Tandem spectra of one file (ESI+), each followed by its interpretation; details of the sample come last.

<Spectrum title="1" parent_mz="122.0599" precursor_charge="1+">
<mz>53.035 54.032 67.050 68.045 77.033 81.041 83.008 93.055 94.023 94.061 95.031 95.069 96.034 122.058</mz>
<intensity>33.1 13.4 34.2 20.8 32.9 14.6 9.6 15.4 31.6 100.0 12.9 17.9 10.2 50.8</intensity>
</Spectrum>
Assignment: Low-mass fragments fit 54.032 C3H4N+. No formula scored well. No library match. Elutes at 1.1 min.

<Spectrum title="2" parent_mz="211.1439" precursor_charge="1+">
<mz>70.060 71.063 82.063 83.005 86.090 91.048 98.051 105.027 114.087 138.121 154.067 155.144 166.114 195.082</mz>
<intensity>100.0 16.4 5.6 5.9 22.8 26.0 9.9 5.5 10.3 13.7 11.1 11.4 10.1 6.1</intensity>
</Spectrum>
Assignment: Tentative composition C11H19N2O2+. Some main peaks are unassigned, so the spectrum may be mixed. Elutes at 1.1 min.

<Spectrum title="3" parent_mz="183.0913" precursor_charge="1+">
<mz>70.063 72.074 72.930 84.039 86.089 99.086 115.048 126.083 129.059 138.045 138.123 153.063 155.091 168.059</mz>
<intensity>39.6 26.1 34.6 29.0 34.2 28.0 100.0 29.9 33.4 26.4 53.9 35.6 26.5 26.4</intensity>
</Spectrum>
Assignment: Mass differences fit 3 H2O to 129.059. Low-mass fragments fit 70.063 C4H8N+. Commonly read as 70.063 (proline immonium), though other structures fit. No formula scored well. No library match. Elutes at 1.1 min.

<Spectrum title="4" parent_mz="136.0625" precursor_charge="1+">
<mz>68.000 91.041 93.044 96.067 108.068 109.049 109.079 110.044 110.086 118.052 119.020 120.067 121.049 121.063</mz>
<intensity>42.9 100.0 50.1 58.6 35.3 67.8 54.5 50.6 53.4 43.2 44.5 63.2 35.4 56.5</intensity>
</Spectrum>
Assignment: Tentative composition C5H6N5+. This scan alone may not settle the call. Elutes at 1.2 min.

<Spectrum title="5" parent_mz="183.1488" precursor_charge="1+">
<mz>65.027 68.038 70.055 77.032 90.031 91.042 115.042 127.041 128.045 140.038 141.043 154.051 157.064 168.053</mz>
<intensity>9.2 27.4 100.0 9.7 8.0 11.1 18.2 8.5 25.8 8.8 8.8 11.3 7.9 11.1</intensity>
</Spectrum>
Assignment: Tentative composition C10H19N2O+. This scan alone may not settle the call. Some main peaks are unassigned, so the spectrum may be mixed. Elutes at 1.2 min.

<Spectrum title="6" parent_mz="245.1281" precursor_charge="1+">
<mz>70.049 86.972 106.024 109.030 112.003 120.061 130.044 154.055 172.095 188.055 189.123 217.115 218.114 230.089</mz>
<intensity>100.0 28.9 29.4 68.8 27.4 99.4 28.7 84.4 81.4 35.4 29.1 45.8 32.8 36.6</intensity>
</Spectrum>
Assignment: Ion formula C14H17N2O2+; adduct and structure open. This scan alone may not settle the call. Some main peaks are unassigned, so the spectrum may be mixed. Elutes at 1.2 min.

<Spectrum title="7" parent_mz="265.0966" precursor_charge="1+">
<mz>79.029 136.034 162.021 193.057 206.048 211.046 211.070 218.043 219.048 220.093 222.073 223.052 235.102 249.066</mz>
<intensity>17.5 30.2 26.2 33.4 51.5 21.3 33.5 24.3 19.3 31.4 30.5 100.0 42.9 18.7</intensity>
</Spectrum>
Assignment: Ion formula C16H13N2O2+; adduct and structure open. This scan alone may not settle the call. Elutes at 1.3 min.

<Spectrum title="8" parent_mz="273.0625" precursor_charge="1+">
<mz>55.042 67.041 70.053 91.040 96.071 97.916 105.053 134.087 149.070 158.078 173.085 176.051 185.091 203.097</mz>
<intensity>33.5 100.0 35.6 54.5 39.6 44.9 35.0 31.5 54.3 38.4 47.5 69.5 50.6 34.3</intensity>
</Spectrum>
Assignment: Low-mass fragments fit 105.053 C4H9O3+. No formula scored well. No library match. Elutes at 1.4 min.

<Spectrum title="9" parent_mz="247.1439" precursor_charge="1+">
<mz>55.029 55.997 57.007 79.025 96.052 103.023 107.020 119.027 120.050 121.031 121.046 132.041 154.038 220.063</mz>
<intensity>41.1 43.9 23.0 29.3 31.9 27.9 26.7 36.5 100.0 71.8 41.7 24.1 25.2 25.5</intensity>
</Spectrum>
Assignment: Tentative composition C14H19N2O2+. This scan alone may not settle the call. Some main peaks are unassigned, so the spectrum may be mixed. Elutes at 1.4 min.

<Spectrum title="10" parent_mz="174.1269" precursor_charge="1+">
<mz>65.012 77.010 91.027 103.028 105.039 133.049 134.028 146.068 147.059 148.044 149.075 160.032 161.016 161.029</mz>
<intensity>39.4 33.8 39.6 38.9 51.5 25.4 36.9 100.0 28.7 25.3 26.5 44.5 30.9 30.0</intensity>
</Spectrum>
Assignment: Tentative composition C12H16N+. This scan alone may not settle the call. Some main peaks are unassigned, so the spectrum may be mixed. Elutes at 1.4 min.

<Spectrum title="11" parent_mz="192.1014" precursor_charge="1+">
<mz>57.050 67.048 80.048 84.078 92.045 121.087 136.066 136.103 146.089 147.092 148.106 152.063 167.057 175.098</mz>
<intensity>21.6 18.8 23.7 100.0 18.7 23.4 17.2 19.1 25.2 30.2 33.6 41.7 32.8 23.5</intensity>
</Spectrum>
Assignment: Tentative composition C11H14NO2+. This scan alone may not settle the call. Some main peaks are unassigned, so the spectrum may be mixed. Elutes at 1.4 min.

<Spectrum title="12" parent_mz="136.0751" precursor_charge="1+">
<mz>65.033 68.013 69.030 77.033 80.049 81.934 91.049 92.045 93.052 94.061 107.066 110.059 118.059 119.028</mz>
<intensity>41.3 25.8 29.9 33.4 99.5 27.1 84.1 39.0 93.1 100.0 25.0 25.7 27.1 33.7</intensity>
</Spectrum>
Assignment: Mass differences fit C5H8 to 68.013. Low-mass fragments fit 68.013 C3H2NO+. No formula scored well. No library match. Elutes at 1.4 min.

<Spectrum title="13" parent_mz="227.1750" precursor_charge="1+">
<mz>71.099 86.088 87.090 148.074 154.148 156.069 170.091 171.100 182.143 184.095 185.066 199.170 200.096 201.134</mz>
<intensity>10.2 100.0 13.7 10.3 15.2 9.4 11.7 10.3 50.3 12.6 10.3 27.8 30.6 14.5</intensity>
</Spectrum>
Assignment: No formula scored well. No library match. Elutes at 1.5 min.

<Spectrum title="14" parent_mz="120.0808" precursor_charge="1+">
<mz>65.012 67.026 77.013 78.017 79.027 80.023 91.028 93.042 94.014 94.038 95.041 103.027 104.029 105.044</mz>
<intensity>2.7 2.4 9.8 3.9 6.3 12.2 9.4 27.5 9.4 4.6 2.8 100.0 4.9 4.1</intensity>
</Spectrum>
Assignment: Tentative composition C8H10N+. This scan alone may not settle the call. Elutes at 1.5 min.

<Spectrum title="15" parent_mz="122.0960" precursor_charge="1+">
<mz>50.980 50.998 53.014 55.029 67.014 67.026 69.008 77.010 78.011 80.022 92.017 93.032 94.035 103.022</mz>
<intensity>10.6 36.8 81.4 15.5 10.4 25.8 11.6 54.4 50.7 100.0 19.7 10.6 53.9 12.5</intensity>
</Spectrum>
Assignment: Tentative composition C8H12N+. This scan alone may not settle the call. Some main peaks are unassigned, so the spectrum may be mixed. Elutes at 1.5 min.

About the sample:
Sample origin: Antarctic bacteria
Acquired on: Agilent QTOF
Preparation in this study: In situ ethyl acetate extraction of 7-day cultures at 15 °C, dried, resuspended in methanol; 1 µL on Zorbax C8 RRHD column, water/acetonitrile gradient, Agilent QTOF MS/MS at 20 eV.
Study design: Antarctic bacterial strains were grown in several culture media and exposed to elicitors (sodium nitroprusside, lipopolysaccharide, coculture) to activate silent secondary metabolite production. Ethyl acetate extracts were profiled by LC-QTOF-MS/MS and molecular networking, with uninoculated media as controls.
Project: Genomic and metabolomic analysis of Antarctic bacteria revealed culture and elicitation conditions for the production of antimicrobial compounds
